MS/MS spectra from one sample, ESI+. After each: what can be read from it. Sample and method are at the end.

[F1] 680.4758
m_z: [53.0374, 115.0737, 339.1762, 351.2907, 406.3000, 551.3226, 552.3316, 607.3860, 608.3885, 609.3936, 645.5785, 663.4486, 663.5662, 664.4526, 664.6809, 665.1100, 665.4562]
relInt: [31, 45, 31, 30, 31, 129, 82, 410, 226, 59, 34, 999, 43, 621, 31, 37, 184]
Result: Tentatively Tris(2,4-di-tert-butylphenyl)phosphate, CC(C)(C)c1ccc(OP(=O)(Oc2ccc(C(C)(C)C)cc2C(C)(C)C)Oc2ccc(C(C)(C)C)cc2C(C)(C)C)c(C(C)(C)C)c1 (C42H63O4P, [M+NH4]+). Confidence 0.64. RT = 2349 s.
Chance of each structure for C42H63O4P [M+NH4]+: Tris(2,4-di-tert-butylphenyl)phosphate, CC(C)(C)c1ccc(OP(=O)(Oc2ccc(C(C)(C)C)cc2C(C)(C)C)Oc2ccc(C(C)(C)C)cc2C(C)(C)C)c(C(C)(C)C)c1, p=64%; something else, p=36%
Peak assignments: 551.3226: C34H48O4P+; 607.3860: C38H56O4P+ (loss of C4H11N); 663.4486: C42H64O4P+ (loss of NH3); 664.4526: C42H65O4P+•

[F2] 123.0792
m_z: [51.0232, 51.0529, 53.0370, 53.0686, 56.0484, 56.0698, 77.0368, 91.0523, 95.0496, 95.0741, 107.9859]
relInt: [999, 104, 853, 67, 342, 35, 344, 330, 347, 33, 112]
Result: The ion is C8H11O+. This scan alone may not settle the call. Some main peaks are unassigned, so the spectrum may be mixed. RT = 2399 s

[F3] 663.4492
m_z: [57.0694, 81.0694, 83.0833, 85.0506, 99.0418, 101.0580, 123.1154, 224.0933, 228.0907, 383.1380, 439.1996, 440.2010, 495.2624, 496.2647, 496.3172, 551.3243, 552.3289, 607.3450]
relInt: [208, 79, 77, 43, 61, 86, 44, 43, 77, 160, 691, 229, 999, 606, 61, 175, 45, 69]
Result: Likely Tris(2,4-di-tert-butylphenyl)phosphate, CC(C)(C)c1ccc(OP(=O)(Oc2ccc(C(C)(C)C)cc2C(C)(C)C)Oc2ccc(C(C)(C)C)cc2C(C)(C)C)c(C(C)(C)C)c1 or a close isomer (C42H63O4P, [M+H]+). Confidence 0.80. RT = 2358 s.
Chance of each structure for C42H63O4P [M+H]+: Tris(2,4-di-tert-butylphenyl)phosphate, CC(C)(C)c1ccc(OP(=O)(Oc2ccc(C(C)(C)C)cc2C(C)(C)C)Oc2ccc(C(C)(C)C)cc2C(C)(C)C)c(C(C)(C)C)c1, p=50%; tris(2,3-ditert-butylphenyl) phosphate, CC(C)(C)c1cccc(OP(=O)(Oc2cccc(C(C)(C)C)c2C(C)(C)C)Oc2cccc(C(C)(C)C)c2C(C)(C)C)c1C(C)(C)C, p=8%; tris(2,6-ditert-butylphenyl) phosphate, CC(C)(C)c1cccc(C(C)(C)C)c1OP(=O)(Oc1c(C(C)(C)C)cccc1C(C)(C)C)Oc1c(C(C)(C)C)cccc1C(C)(C)C, p=5%; tris(2,5-ditert-butylphenyl) phosphate, CC(C)(C)c1ccc(C(C)(C)C)c(OP(=O)(Oc2cc(C(C)(C)C)ccc2C(C)(C)C)Oc2cc(C(C)(C)C)ccc2C(C)(C)C)c1, p=5%; tris(3,4-ditert-butylphenyl) phosphate, CC(C)(C)c1ccc(OP(=O)(Oc2ccc(C(C)(C)C)c(C(C)(C)C)c2)Oc2ccc(C(C)(C)C)c(C(C)(C)C)c2)cc1C(C)(C)C, p=5%; something else, p=27%
Peak assignments: 57.0694: C4H9+; 81.0694: C6H9+; 123.1154: C9H15+; 383.1380: C22H24O4P+; 439.1996: C26H32O4P+; 495.2624: C30H40O4P+; 551.3243: C34H48O4P+

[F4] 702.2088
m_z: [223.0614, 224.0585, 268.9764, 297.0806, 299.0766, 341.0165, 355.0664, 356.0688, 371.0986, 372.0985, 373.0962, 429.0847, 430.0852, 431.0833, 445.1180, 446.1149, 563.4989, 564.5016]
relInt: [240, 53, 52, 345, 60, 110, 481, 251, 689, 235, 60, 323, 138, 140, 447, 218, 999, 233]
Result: Likely siloxane background ion. This scan alone may not settle the call. Confidence 0.93. RT = 2330 s

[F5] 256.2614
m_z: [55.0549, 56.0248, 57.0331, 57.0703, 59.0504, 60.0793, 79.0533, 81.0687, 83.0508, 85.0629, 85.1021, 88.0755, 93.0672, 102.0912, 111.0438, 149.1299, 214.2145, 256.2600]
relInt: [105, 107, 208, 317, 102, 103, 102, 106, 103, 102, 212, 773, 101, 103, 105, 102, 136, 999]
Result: Ion C16H34NO+, likely [M+H]+ of C16H33NO; structure open. Confidence 1.00. RT = 2362 s.
Chance of each structure for C16H33NO [M+H]+: Palmitamide, CCCCCCCCCCCCCCCC(N)=O, p=16%; N-propan-2-yltridecanamide, CCCCCCCCCCCCC(=O)NC(C)C, p=5%; something else, p=79%
Peak assignments: 57.0331: C3H5O+; 57.0703: C4H9+; 60.0793: C3H10N+; 79.0533: C6H7+; 81.0687: C6H9+; 88.0755: C4H10NO+; 102.0912: C5H12NO+; 214.2145: C13H28NO+ (loss of C3H6); 256.2600: C16H34NO+ precursor

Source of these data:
Organism or sample type: Brachypodium distachyon
Mass spectrometer: 6520 Quadrupole Time-of-Flight LC/MS
Preparation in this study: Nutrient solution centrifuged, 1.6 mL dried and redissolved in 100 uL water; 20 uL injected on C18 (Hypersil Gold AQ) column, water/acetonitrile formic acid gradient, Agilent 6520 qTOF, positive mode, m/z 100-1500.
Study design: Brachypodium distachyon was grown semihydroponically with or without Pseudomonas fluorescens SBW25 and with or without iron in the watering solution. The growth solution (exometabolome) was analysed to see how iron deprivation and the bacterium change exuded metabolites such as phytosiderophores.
Run details: strain: Bd21 and SBW25; material: plant growth solution
Project: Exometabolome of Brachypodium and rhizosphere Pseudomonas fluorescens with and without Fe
